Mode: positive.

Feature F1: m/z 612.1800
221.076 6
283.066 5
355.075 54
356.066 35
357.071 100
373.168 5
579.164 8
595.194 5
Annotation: Likely siloxane background ion. This scan alone may not settle the call. Confidence 0.93. Eluted at 20.5 min.

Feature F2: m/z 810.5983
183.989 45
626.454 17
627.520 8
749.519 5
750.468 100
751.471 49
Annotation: Tentative composition C46H85NO8P+. This scan alone may not settle the call. Some main peaks are unassigned, so the spectrum may be mixed. Eluted at 21.0 min.

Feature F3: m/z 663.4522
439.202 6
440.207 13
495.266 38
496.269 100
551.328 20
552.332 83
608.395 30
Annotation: Likely Tris(2,4-di-tert-butylphenyl)phosphate, CC(C)(C)c1ccc(OP(=O)(Oc2ccc(C(C)(C)C)cc2C(C)(C)C)Oc2ccc(C(C)(C)C)cc2C(C)(C)C)c(C(C)(C)C)c1 (C42H63O4P, [M+H]+). Eluted at 21.2 min.

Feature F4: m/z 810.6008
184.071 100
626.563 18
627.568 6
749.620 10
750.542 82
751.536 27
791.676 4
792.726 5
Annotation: Ion formula C46H85NO8P+; adduct and structure open. Eluted at 21.3 min.

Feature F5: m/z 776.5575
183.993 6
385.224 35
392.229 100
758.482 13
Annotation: Ion formula C45H79NO7P+; adduct and structure open. This scan alone may not settle the call. Eluted at 21.5 min.

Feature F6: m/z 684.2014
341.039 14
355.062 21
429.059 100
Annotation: Likely siloxane background ion. This scan alone may not settle the call. Confidence 0.93. Eluted at 21.6 min.

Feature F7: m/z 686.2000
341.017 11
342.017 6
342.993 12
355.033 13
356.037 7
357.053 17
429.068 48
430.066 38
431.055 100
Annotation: Likely siloxane background ion. This scan alone may not settle the call. Confidence 0.93. Eluted at 21.6 min.

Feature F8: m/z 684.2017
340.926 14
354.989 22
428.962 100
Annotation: Likely siloxane background ion. This scan alone may not settle the call. Confidence 0.93. Eluted at 21.7 min.

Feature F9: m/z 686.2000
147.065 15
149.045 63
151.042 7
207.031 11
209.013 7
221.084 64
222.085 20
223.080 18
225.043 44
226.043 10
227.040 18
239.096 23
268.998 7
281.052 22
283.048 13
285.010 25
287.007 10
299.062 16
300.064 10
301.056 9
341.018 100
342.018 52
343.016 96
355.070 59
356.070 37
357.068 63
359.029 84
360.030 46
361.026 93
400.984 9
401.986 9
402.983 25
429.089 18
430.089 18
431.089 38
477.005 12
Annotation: Fragments with one fitting formula: 149.045 C5H9O5+, 147.065 C6H11O4+. Eluted at 21.7 min.

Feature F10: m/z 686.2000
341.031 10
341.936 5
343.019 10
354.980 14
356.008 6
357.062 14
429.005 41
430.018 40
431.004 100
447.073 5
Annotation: Likely siloxane background ion. This scan alone may not settle the call. Confidence 0.93. Eluted at 21.7 min.

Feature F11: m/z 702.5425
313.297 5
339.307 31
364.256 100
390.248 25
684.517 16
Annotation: Tentative composition C39H77NO7P+. Eluted at 21.8 min.

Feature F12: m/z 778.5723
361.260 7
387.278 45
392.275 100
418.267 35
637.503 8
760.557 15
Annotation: Tentative composition C45H81NO7P+. This scan alone may not settle the call. Eluted at 21.9 min.

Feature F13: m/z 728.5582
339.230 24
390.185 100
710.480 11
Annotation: Tentative composition C41H79NO7P+. Eluted at 22.0 min.

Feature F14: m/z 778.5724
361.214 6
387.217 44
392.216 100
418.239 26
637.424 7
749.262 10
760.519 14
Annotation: Ion formula C45H81NO7P+; adduct and structure open. This scan alone may not settle the call. Eluted at 22.1 min.

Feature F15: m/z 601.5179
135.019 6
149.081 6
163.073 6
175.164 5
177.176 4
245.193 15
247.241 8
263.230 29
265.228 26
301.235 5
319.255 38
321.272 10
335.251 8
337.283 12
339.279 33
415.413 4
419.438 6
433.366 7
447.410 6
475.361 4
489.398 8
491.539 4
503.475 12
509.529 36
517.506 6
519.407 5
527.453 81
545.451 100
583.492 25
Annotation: Tentative composition C39H69O4+. This scan alone may not settle the call. Some main peaks are unassigned, so the spectrum may be mixed. Eluted at 22.5 min.

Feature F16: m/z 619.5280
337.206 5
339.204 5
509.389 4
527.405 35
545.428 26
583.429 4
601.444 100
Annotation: Ion formula C39H71O5+; adduct and structure open. This scan alone may not settle the call. Some main peaks are unassigned, so the spectrum may be mixed. Eluted at 22.5 min.

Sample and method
Source: Homo sapiens
Instrument: LTQ Velos ETD
Preparation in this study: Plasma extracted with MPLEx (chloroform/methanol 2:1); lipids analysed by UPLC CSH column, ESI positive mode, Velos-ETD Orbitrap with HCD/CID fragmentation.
Material: blood plasma
Clinical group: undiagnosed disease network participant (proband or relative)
Method: LC-MS/MS lipidomics, positive mode
Study: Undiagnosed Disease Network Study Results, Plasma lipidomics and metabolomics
